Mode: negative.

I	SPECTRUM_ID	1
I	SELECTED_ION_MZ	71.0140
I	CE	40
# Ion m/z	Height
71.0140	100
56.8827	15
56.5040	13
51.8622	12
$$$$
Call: The ion is C3H3O2-. Another ion of the same compound would help confirm this. The spectrum may be mixed. RT = 10.0 min

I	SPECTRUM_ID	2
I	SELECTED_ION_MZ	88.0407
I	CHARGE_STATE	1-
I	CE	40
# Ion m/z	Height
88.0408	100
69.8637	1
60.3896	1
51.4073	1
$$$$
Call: The ion is C3H6NO2-. This scan alone may not settle the call. RT = 9.9 min

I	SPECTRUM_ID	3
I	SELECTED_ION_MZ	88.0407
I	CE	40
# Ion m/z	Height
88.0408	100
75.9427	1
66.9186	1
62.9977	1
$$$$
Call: Best ion formula, uncertain: C3H6NO2-. RT = 10.7 min

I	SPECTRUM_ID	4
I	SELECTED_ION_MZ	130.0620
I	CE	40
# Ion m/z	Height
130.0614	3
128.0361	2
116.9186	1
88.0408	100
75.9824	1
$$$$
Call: Ion C4H8N3O2-, likely [M-H]- of C4H9N3O2; structure open. The spectrum may be mixed. RT = 9.9 min.
Possible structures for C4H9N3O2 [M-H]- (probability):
  Creatine, CN(CC(=O)O)C(=N)N 0.36
  3-Guanidinopropionic acid, NC(N)=NCCC(=O)O 0.05
  2-carbamimidamidopropanoic acid, CC(NC(=N)N)C(=O)O 0.04
  other 0.55

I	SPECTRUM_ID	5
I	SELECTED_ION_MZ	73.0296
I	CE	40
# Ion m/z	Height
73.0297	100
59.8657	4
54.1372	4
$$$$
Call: Best ion formula, uncertain: C3H5O2-. This scan alone may not settle the call. RT = 10.8 min

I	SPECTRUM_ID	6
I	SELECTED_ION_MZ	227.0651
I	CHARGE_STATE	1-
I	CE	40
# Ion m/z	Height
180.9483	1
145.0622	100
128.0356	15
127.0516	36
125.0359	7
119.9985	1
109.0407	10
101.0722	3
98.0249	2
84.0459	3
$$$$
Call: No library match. No confident formula. Low-mass fragments fit 145.0622 C5H9N2O3-, 128.0356 C5H6NO3-, 127.0516 C5H7N2O2-. RT = 10.5 min

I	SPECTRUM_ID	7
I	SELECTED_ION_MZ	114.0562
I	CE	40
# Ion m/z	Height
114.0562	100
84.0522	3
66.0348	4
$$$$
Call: Ion C5H8NO2-, likely [M-H]- of C5H9NO2; structure open. This scan alone may not settle the call. RT = 10.2 min

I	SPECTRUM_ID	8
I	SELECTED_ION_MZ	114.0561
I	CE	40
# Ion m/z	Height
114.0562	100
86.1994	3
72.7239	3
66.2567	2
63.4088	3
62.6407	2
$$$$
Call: The ion is C5H8NO2-. This scan alone may not settle the call. RT = 10.3 min

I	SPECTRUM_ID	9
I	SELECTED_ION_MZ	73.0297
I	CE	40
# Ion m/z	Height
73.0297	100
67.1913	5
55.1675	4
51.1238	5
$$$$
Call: The ion is C3H5O2-. Possibly formed in the source. RT = 10.5 min

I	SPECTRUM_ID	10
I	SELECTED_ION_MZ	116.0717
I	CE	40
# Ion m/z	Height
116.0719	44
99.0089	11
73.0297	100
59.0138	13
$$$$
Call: Best ion formula, uncertain: C5H10NO2-. RT = 10.6 min

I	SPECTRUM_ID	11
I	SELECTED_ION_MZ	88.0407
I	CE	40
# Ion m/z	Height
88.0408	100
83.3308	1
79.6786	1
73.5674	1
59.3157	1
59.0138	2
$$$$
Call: The ion is C3H6NO2-. This scan alone may not settle the call. RT = 10.3 min

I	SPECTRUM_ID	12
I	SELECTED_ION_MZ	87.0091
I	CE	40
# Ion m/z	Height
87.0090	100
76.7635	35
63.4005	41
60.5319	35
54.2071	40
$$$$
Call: Best ion formula, uncertain: C3H3O3-. Possibly formed in the source. Much of the strong signal is not assigned to this ion. RT = 10.3 min

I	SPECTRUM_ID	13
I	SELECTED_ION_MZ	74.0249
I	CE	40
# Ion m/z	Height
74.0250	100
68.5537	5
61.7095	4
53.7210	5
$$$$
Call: The ion is C2H4NO2-. Possibly formed in the source. RT = 10.0 min

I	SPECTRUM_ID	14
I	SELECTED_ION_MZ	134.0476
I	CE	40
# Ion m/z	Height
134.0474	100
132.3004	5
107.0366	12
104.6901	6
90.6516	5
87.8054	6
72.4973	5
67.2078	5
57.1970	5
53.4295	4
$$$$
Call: The ion is C5H4N5-. This scan alone may not settle the call. RT = 10.0 min

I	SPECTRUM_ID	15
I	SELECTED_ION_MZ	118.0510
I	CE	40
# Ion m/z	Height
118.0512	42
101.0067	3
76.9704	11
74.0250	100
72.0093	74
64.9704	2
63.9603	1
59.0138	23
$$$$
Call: [M-H]- of C4H9NO3, probably threonine, CC(O)C(N)C(=O)O. RT = 10.0 min.
Possible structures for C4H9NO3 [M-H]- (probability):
  threonine, CC(O)C(N)C(=O)O 0.73
  2,3-dihydroxybutanamide, CC(O)C(O)C(N)=O 0.16
  other 0.11

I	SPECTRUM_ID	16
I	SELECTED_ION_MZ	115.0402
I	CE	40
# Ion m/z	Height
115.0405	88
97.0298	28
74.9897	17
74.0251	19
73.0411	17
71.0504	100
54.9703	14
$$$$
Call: Ion C5H7O3-, likely [M-H]- of C5H8O3; structure open. This scan alone may not settle the call. RT = 10.1 min.
Possible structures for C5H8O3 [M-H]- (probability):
  Levulinic acid, CC(=O)CCC(=O)O 0.32
  5-oxopentanoate, O=CCCCC(=O)O 0.07
  other 0.61

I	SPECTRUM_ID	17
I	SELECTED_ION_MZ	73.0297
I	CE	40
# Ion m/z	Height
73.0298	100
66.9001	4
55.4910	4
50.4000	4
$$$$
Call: The ion is C3H5O2-. Possibly formed in the source. RT = 10.2 min

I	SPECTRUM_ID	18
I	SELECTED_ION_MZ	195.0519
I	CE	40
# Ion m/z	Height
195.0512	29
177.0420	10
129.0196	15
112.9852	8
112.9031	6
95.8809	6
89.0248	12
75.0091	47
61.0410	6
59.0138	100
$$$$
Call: [M-H]- of C6H12O7; a weak lead is Gluconic acid, O=C(O)C(O)C(O)C(O)C(O)CO or something close to it. RT = 10.0 min.
Possible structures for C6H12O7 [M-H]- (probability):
  Gluconic acid, O=C(O)C(O)C(O)C(O)C(O)CO 0.45
  6-(hydroxymethyl)oxane-2,2,3,4,5-pentol, OCC1OC(O)(O)C(O)C(O)C1O 0.06
  2-[(1R)-1,2-dihydroxyethoxy]-3,4-dihydroxybutanoic acid, O=C(O)C(OC(O)CO)C(O)CO 0.05
  2-hydroperoxy-6-(hydroxymethyl)oxane-3,4,5-triol, OCC1OC(OO)C(O)C(O)C1O 0.04
  other 0.40

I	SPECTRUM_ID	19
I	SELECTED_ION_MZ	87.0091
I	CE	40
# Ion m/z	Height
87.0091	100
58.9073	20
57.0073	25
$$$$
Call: Best ion formula, uncertain: C3H3O3-. Possibly formed in the source. RT = 10.2 min

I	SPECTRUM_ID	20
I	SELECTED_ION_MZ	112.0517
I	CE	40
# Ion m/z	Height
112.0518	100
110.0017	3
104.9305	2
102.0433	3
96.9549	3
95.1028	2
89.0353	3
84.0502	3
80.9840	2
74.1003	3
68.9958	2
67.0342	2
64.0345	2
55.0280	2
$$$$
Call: Ion C4H6N3O-, likely [M-H]- of C4H7N3O; structure open. RT = 10.3 min

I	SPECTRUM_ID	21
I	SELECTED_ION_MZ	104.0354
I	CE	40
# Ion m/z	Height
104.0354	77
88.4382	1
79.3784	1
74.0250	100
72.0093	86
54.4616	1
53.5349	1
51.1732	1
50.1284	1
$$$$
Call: [M-H]- of C3H7NO3, probably SERINE, NC(CO)C(=O)O. Class: Carboxylic acids and derivatives. RT = 10.7 min.
Possible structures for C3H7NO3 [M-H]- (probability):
  SERINE, NC(CO)C(=O)O 0.89
  other 0.11

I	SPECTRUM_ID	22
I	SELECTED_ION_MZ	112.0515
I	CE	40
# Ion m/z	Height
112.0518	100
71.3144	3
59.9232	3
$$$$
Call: The ion is C4H6N3O-. This scan alone may not settle the call. RT = 10.6 min

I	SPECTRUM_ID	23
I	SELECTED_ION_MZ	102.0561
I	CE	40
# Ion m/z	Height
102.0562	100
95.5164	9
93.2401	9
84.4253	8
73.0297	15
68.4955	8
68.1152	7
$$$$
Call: The ion is C4H8NO2-. This scan alone may not settle the call. RT = 10.5 min

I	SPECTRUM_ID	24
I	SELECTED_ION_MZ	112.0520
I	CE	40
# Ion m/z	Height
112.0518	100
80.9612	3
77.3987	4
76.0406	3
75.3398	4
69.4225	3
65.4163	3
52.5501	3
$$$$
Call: Best ion formula, uncertain: C4H6N3O-. This scan alone may not settle the call. RT = 10.1 min

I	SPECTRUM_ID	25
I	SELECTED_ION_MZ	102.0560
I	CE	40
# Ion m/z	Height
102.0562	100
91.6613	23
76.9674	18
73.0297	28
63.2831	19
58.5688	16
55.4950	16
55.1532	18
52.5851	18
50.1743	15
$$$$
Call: Ion C4H8NO2-, likely [M-H]- of C4H9NO2; structure open. Much of the strong signal is not assigned to this ion. RT = 10.8 min

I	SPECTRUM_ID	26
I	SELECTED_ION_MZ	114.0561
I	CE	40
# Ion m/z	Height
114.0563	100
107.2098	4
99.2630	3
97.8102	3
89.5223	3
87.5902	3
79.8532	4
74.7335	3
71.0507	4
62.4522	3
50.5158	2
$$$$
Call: The ion is C5H8NO2-. This scan alone may not settle the call. RT = 9.9 min

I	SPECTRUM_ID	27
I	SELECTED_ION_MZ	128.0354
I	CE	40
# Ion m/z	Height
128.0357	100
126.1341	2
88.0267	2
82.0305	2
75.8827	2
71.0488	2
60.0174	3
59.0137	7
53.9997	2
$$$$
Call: The ion is C5H6NO3-. RT = 9.9 min

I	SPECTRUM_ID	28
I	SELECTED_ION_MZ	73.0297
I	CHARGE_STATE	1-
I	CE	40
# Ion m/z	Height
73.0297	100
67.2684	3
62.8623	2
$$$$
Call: The ion is C3H5O2-. Possibly formed in the source. RT = 10.6 min

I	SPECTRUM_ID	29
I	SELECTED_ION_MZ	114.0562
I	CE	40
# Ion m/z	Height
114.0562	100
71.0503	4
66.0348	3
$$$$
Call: The ion is C5H8NO2-. This scan alone may not settle the call. RT = 10.7 min

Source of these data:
Organism or sample type: Mus musculus
Acquired on: Thermo Q Exactive Plus Orbitrap
Study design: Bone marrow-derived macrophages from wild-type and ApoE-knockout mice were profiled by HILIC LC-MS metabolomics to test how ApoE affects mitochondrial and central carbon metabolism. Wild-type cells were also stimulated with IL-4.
Treatment: untreated
Material: bone marrow-derived macrophages
Genotype: wild type
Sample: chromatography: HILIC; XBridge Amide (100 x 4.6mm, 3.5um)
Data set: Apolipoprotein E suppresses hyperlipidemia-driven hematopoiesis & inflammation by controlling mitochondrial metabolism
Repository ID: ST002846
